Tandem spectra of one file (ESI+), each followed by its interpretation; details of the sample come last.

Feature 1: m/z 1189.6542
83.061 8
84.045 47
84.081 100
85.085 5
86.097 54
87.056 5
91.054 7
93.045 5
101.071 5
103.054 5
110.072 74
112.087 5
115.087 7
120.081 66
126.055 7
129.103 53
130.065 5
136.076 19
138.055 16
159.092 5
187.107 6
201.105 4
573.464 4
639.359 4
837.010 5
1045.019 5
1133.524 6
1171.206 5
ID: Low-mass fragments fit 159.092 C10H11N2+, 130.065 C9H8N+, 129.103 C6H13N2O+, 120.081 C8H10N+, 115.087 C5H11N2O+, 110.072 C5H8N3+, 101.071 C4H9N2O+, 93.045 C5H5N2+, 91.054 C7H7+, 86.097 C5H12N+, 84.081 C5H10N+, 84.045 C4H6NO+, 83.061 C4H7N2+. No confident formula. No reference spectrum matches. tR 375 s.

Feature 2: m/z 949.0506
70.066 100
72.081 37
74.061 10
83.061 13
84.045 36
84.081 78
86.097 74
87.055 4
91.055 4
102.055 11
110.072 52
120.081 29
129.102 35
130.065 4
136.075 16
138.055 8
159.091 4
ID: Low-mass fragments fit 120.081 C8H10N+, 110.072 C5H8N3+, 102.055 C4H8NO2+, 86.097 C5H12N+, 84.081 C5H10N+, 84.045 C4H6NO+, 83.061 C4H7N2+, 74.061 C3H8NO+, 72.081 C4H10N+, 70.066 C4H8N+. No confident formula. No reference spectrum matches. tR 372 s.

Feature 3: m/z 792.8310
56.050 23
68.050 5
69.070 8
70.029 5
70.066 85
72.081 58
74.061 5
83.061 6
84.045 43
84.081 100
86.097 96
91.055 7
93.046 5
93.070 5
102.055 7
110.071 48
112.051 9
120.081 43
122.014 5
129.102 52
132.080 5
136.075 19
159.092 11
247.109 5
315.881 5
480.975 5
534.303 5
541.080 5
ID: Low-mass fragments fit 159.092 C10H11N2+, 120.081 C8H10N+, 112.051 C4H6N3O+, 110.071 C5H8N3+, 102.055 C4H8NO2+, 93.070 C7H9+, 93.046 C5H5N2+, 91.055 C7H7+, 86.097 C5H12N+, 84.081 C5H10N+, 84.045 C4H6NO+, 83.061 C4H7N2+, 74.061 C3H8NO+, 72.081 C4H10N+, 70.066 C4H8N+, 70.029 C3H4NO+, 69.070 C5H9+, 68.050 C4H6N+, 56.050 C3H6N+. No confident formula. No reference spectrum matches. tR 375 s.

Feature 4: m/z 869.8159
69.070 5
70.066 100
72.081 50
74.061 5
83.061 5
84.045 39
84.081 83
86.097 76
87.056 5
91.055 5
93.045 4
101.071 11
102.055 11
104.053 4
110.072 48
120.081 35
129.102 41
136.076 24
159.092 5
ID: Low-mass fragments fit 159.092 C10H11N2+, 120.081 C8H10N+, 110.072 C5H8N3+, 102.055 C4H8NO2+, 101.071 C4H9N2O+, 86.097 C5H12N+, 84.081 C5H10N+, 84.045 C4H6NO+, 83.061 C4H7N2+, 72.081 C4H10N+, 70.066 C4H8N+, 69.070 C5H9+. No confident formula. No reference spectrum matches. tR 372 s.

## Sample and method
Species: Mus musculus
Acquired on: Q Exactive
Preparation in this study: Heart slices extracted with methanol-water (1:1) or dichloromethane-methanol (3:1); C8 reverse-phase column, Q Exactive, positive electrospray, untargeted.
Method: C8 column, positive mode, Q Exactive
Extract: methanol-water (1:1)
Latitude and longitude as deposited: 35.19 N, 97.44 W
Material: heart slices
Data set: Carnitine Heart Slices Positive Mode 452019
